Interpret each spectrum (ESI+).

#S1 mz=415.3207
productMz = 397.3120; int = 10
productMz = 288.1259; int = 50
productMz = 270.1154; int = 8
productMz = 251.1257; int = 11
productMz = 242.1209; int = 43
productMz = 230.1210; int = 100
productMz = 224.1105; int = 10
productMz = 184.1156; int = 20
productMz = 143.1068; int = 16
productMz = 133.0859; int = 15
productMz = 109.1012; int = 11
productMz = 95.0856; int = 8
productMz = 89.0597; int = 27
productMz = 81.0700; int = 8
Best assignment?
The ion is C27H43O3+. This scan alone may not settle the call. Elutes at 287 s.

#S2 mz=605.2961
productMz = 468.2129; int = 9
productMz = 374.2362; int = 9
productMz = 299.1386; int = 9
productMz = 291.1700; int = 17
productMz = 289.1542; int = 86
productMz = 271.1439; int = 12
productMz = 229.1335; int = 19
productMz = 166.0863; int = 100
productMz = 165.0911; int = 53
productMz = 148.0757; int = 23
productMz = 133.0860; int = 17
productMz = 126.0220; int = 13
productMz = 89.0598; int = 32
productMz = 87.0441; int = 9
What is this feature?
C33H41N4O7+; most likely C33H40N4O7 as [M+H]+. No structure assigned. Elutes at 287 s.
Peak formulas, by exact mass: 468.2129 C25H30N3O6+; 299.1386 C17H19N2O3+; 291.1700 C16H23N2O3+; 289.1542 C16H21N2O3+; 271.1439 C16H19N2O2+; 229.1335 C14H17N2O+; 166.0863 C9H12NO2+; 165.0911 C10H13O2+; 148.0757 C9H10NO+; 87.0441 C4H7O2+

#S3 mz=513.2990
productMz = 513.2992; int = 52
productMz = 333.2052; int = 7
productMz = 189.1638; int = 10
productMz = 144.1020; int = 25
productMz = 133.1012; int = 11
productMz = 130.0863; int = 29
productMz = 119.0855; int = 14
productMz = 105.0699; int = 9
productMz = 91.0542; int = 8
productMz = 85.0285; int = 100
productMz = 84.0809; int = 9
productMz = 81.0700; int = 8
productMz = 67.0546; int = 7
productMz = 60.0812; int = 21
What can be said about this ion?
Tentative formulas, best first: C26H45N2O6S+ (score 0.57, explains 100%). If C26H45N2O6S+: fragments: 333.2052 C20H29O4+, 189.1638 C14H21+, 144.1020 C7H14NO2+, 130.0863 C6H12NO2+, 119.0855 C9H11+, 105.0699 C8H9+, 91.0542 C7H7+, 85.0285 C4H5O2+, 84.0809 C5H10N+, 81.0700 C6H9+, 67.0546 C5H7+, 60.0812 C3H10N+. Elutes at 287 s.

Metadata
Organism or sample type: Homo sapiens
Instrument: Q Exactive
Study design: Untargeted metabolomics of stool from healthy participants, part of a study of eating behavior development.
Clinical group: healthy
Material: stool
Extract: ethanol-water (9:1)
Method: C18 RP-UHPLC, Q Exactive, positive mode
Data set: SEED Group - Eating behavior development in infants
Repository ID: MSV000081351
